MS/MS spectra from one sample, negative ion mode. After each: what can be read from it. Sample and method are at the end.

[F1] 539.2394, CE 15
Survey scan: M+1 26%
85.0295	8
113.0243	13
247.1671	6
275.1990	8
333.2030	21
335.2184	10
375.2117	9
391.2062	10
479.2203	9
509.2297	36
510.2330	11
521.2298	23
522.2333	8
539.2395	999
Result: Mass differences fit H2O to 521.2298, CH2O to 509.2297, C2H4O2 to 479.2203. Tentative formulas, best first: C29H35N2O8- (93% of fragment height); C21H39N4O10S- (100% of fragment height). Top candidate: [M-H]- of C29H36N2O8. If C29H35N2O8-: fragment formulas: 521.2298 C29H33N2O7-, 509.2297 C28H33N2O7-, 479.2203 C27H31N2O6-, 275.1990 C13H27N2O4-, 247.1671 C11H23N2O4-, 113.0243 C5H5O3-, 85.0295 C4H5O2-. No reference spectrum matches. Observed at 6.2 min.

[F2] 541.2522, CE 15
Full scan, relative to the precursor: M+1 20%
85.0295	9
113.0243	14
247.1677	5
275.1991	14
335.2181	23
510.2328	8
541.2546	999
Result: Tentative formulas, best first: C24H37N4O10- (100% of fragment height). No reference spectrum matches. Observed at 6.2 min.

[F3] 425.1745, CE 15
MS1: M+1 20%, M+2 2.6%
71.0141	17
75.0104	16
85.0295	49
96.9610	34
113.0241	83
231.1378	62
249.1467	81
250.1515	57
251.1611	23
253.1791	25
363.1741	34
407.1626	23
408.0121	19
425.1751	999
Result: Mass differences fit H2O to 407.1626. Tentative formulas, best first: C20H29N2O6S- (85% of fragment height). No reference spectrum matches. Observed at 6.3 min.

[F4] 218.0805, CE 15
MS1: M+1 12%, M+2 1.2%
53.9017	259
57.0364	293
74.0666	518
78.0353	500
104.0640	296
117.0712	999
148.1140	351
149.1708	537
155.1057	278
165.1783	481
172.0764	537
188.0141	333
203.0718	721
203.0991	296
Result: Best ion formula, uncertain: C12H12NO3-. A better scan would help confirm this. Some main peaks are unassigned, so the spectrum may be mixed. Observed at 6.3 min.

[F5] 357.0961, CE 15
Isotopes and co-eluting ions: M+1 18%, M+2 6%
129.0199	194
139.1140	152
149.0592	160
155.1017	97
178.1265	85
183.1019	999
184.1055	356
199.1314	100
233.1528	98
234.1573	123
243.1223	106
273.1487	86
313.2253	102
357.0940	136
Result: Best ion formula, uncertain: C19H17O7-. Another ion of the same compound would help confirm this. Observed at 6.3 min.

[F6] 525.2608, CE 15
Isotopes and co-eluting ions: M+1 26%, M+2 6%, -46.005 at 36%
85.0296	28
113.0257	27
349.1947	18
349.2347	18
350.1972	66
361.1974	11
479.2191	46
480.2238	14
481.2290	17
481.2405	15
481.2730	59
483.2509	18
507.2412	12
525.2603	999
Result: Mass differences fit C2H2O to 483.2509, CO2 to 481.2730, C2H6O to 479.2191. No confident formula. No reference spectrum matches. Observed at 6.4 min.

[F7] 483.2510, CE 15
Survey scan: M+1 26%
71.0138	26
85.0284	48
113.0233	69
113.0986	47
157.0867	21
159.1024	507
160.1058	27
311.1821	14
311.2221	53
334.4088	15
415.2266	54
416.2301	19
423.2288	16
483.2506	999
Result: Best ion formula, uncertain: C25H37O9-. What was isolated is the M+2 isotope of that ion. Confidence 0.75. Observed at 6.4 min.

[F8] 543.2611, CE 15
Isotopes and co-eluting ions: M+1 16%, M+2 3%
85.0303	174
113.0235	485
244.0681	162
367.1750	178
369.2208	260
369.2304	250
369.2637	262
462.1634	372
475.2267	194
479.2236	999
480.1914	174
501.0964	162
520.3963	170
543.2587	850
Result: No confident formula. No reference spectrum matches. Observed at 6.4 min.

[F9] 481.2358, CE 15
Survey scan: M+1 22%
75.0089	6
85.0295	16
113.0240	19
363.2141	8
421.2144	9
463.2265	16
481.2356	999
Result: Best ion formula, uncertain: C25H35O9-. What was isolated is the M+2 isotope of that ion. Confidence 0.67. Observed at 6.4 min.

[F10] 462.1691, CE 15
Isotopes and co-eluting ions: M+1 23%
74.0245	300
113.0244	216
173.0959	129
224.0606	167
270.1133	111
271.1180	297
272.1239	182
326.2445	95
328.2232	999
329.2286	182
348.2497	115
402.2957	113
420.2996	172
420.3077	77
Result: No confident formula. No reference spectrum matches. Observed at 6.5 min.

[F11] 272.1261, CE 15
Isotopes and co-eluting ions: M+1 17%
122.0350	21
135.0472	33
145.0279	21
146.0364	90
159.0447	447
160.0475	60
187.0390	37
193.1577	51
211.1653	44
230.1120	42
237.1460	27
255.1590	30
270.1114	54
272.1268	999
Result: No confident formula. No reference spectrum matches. Observed at 6.5 min.

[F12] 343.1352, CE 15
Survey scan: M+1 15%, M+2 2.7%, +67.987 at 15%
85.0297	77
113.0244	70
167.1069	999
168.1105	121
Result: No confident formula. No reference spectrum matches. Observed at 6.5 min.

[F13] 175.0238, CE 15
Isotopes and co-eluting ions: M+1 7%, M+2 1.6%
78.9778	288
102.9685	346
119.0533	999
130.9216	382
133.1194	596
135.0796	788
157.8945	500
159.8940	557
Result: Ion formula C6H7O6-; adduct and structure open. A better scan would help confirm this. Some main peaks are unassigned, so the spectrum may be mixed. Observed at 6.5 min.

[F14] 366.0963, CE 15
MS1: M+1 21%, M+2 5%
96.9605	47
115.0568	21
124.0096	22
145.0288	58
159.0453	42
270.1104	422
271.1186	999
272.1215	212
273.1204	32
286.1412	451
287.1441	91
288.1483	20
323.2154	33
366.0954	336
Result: Mass differences fit SO3 to 286.1412. Tentative formulas, best first: C12H20N3O8S- (81% of fragment height). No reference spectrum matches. Observed at 6.5 min.

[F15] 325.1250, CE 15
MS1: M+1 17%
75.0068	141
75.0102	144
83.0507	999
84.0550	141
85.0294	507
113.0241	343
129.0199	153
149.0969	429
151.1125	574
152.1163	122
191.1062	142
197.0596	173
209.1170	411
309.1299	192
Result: No confident formula. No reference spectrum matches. Observed at 6.6 min.

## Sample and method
MS platform: Waters SYNAPT G2-S
